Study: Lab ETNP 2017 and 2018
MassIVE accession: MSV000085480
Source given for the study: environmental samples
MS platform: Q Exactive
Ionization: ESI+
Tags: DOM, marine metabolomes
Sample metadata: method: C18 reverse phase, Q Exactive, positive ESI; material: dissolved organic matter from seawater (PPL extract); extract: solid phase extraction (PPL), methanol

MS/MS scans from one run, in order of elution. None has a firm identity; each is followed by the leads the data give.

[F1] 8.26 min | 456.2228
269.117 | 558 / 287.128 | 572 / 301.143 | 636 / 329.138 | 888 C19H21O5+ (loss of C3H13NO4) / 347.149 | 675 C19H23O6+ (loss of C3H11NO3) / 361.164 | 840 C20H25O6+ (loss of C2H9NO3) / 379.175 | 610 C20H27O7+ (loss of C2H7NO2) / 389.156 | 1000 / 407.168 | 828 / 421.181 | 675
Call: Likely formula C22H30O9 ([M+NH4]+, ion C22H34NO9+). (p = 0.95)

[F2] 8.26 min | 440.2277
285.148 | 484 / 313.143 | 649 C19H21O4+ (loss of C3H13NO4) / 327.159 | 587 C20H23O4+ (loss of C2H11NO4) / 331.153 | 499 C19H23O5+ (loss of C3H11NO3) / 345.170 | 921 C20H25O5+ (loss of C2H9NO3) / 363.181 | 463 C20H27O6+ (loss of C2H7NO2) / 373.165 | 786 C21H25O6+ (loss of CH9NO2) / 391.177 | 1000 / 405.190 | 686 C22H29O7+ (loss of H2O + NH3) / 423.206 | 527
Call: Likely formula C22H30O8 ([M+NH4]+, ion C22H34NO8+). (p = 0.97)

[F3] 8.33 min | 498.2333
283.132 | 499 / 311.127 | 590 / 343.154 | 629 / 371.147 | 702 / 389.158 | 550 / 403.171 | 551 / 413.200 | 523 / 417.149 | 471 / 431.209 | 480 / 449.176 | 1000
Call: Likely formula C24H32O10 ([M+NH4]+, ion C24H36NO10+).

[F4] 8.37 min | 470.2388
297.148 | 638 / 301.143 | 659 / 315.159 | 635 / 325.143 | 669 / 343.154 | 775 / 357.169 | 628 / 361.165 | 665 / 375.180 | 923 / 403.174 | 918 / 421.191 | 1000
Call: Composition C23H36NO9+; not identified further.

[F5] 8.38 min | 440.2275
285.148 | 553 / 313.143 | 671 C19H21O4+ (loss of C3H13NO4) / 327.159 | 608 C20H23O4+ (loss of C2H11NO4) / 331.154 | 498 C19H23O5+ (loss of C3H11NO3) / 345.170 | 895 C20H25O5+ (loss of C2H9NO3) / 363.180 | 479 C20H27O6+ (loss of C2H7NO2) / 373.165 | 896 C21H25O6+ (loss of CH9NO2) / 391.177 | 1000 / 405.190 | 816 C22H29O7+ (loss of H2O + NH3) / 423.205 | 546
Call: Likely formula C22H30O8 ([M+NH4]+, ion C22H34NO8+). (p = 0.95)

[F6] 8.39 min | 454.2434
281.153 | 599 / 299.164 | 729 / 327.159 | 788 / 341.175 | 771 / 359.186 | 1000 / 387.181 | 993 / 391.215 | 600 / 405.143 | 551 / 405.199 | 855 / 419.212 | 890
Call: Likely formula C23H32O8 ([M+NH4]+, ion C23H36NO8+).

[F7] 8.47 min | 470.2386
283.133 | 752 / 297.148 | 616 / 315.159 | 662 / 343.154 | 866 C20H23O5+ (loss of C3H13NO4) / 357.169 | 646 C21H25O5+ (loss of C2H11NO4) / 361.167 | 722 / 375.181 | 799 C21H27O6+ (loss of C2H9NO3) / 403.175 | 938 C22H27O7+ (loss of CH9NO2) / 421.188 | 1000 / 435.200 | 886 C23H31O8+ (loss of H2O + NH3)
Call: Composition C23H36NO9+; not identified further. (p = 0.99)

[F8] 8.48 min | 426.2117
271.133 | 362 / 299.127 | 469 C18H19O4+ (loss of C3H13NO4) / 317.138 | 395 C18H21O5+ (loss of C3H11NO3) / 331.154 | 581 C19H23O5+ (loss of C2H9NO3) / 359.148 | 451 C20H23O6+ (loss of CH9NO2) / 359.186 | 314 / 377.158 | 495 / 377.197 | 1000 / 391.170 | 409 / 409.184 | 404
Call: Likely formula C21H28O8 ([M+NH4]+, ion C21H32NO8+). (p = 0.97)

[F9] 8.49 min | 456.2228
287.128 | 575 / 301.142 | 573 / 329.138 | 868 C19H21O5+ (loss of C3H13NO4) / 347.148 | 736 C19H23O6+ (loss of C3H11NO3) / 361.165 | 770 C20H25O6+ (loss of C2H9NO3) / 379.175 | 563 C20H27O7+ (loss of C2H7NO2) / 389.153 | 788 / 389.204 | 645 C18H31NO8+• / 407.166 | 1000 / 421.176 | 583
Call: Composition C22H34NO9+; not identified further. (p = 1.00)

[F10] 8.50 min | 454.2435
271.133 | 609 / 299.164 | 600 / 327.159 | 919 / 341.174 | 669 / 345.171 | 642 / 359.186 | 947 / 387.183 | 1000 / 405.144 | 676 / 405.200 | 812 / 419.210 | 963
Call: Composition C23H36NO8+; not identified further.

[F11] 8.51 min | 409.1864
111.044 | 225 C6H7O2+ / 112.047 | 112 / 115.075 | 152 C6H11O2+ / 129.055 | 105 C6H9O3+ / 143.070 | 132 C7H11O3+ / 155.070 | 278 C8H11O3+ / 156.074 | 191 / 161.081 | 154 C7H13O4+ / 187.096 | 1000 C9H15O4+ / 188.100 | 938
Call: Best ion formula, uncertain: C21H29O8+. (p = 0.56)

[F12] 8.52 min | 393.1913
255.138 | 531 C17H19O2+ (loss of C4H10O5) / 266.248 | 895 / 283.133 | 433 C18H19O3+ (loss of C3H10O4) / 301.143 | 412 C18H21O4+ (loss of C3H8O3) / 315.158 | 675 C19H23O4+ (loss of C2H6O3) / 333.170 | 389 C19H25O5+ (loss of C2H4O2) / 343.154 | 442 C20H23O5+ (loss of CH6O2) / 361.165 | 490 C20H25O6+ (loss of CH4O) / 375.300 | 1000 / 393.191 | 677 C21H29O7+ precursor
Call: Likely formula C21H28O7 ([M+H]+, ion C21H29O7+). (p = 0.79)

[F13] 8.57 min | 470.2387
145.086 | 572 C7H13O3+ / 283.132 | 586 / 315.158 | 531 / 343.154 | 642 C20H23O5+ (loss of C3H13NO4) / 361.165 | 650 C20H25O6+ (loss of C3H11NO3) / 371.148 | 564 C21H23O6+ (loss of C2H13NO3) / 375.179 | 734 C21H27O6+ (loss of C2H9NO3) / 403.173 | 915 / 421.190 | 687 / 438.300 | 1000
Call: Composition C23H36NO9+; not identified further. (p = 1.00)

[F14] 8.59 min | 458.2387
229.122 | 663 C15H17O2+ / 257.117 | 588 / 299.127 | 666 / 331.153 | 1000 C19H23O5+ (loss of C3H13NO4) / 349.165 | 885 C19H25O6+ (loss of C3H11NO3) / 363.180 | 680 C20H27O6+ (loss of C2H9NO3) / 377.160 | 812 C20H25O7+ (loss of C2H11NO2) / 391.175 | 981 C21H27O7+ (loss of CH9NO2) / 409.191 | 764 / 423.204 | 652
Call: Likely formula C22H32O9 ([M+NH4]+, ion C22H36NO9+). (p = 0.87)

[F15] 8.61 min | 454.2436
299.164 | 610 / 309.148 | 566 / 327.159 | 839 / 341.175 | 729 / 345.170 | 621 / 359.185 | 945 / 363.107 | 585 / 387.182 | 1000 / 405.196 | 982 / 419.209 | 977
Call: Likely formula C23H32O8 ([M+NH4]+, ion C23H36NO8+).
